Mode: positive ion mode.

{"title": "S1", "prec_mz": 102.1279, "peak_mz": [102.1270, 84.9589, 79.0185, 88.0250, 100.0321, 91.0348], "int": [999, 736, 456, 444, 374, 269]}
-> Tentative composition C6H16N+. This scan alone may not settle the call. Much of the strong signal is not assigned to this ion. Retention time: 1.0 min.

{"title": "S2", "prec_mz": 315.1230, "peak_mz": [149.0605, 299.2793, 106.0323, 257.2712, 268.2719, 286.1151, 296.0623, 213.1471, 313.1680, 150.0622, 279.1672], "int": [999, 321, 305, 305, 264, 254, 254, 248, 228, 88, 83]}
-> Tentative composition C18H19O5+. This scan alone may not settle the call. Much of the strong signal is not assigned to this ion. Retention time: 2.3 min.

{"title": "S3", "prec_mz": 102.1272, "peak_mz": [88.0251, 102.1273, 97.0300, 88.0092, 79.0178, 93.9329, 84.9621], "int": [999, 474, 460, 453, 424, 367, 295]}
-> Tentative composition C6H16N+. This scan alone may not settle the call. Much of the strong signal is not assigned to this ion. Retention time: 1.5 min.

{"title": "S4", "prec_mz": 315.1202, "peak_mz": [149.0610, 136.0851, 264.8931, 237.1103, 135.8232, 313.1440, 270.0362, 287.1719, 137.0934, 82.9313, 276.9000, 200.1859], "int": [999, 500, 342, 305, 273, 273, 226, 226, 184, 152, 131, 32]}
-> Tentative composition C18H19O5+. This scan alone may not settle the call. Much of the strong signal is not assigned to this ion. Retention time: 2.0 min.

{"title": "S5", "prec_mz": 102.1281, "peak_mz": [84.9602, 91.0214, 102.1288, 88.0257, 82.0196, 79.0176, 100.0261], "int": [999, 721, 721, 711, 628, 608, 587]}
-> Tentative composition C6H16N+. This scan alone may not settle the call. Much of the strong signal is not assigned to this ion. Retention time: 1.4 min.

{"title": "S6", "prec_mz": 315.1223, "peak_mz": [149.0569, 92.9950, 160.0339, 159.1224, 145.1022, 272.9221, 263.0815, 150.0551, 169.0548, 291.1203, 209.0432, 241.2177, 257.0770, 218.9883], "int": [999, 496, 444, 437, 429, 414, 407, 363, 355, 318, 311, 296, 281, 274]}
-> Tentative composition C18H19O5+. This scan alone may not settle the call. Much of the strong signal is not assigned to this ion. Retention time: 2.3 min.

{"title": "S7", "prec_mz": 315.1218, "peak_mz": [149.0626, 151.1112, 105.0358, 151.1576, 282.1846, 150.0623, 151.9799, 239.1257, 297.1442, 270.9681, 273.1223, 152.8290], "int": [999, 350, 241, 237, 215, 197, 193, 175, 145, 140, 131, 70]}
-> Tentative composition C18H19O5+. This scan alone may not settle the call. Much of the strong signal is not assigned to this ion. Retention time: 1.9 min.

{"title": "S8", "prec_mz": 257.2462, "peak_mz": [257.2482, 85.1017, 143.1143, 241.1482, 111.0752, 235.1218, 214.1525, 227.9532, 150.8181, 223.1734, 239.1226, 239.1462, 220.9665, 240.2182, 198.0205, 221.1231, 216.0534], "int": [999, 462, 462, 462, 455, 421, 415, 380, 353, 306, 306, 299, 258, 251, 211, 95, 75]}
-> Tentative composition C16H33O2+. This scan alone may not settle the call. Much of the strong signal is not assigned to this ion. Retention time: 1.7 min.

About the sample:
Acquired on: maXis
This injection: run type: blank; method: C18 reverse phase, ESI positive, maXis Impact HD
Dataset: Forensic study, swabs of hands and objects, 80 volunteers.
Tags: Forensic, Objects, Human habitat, Hands, Skin, Swab
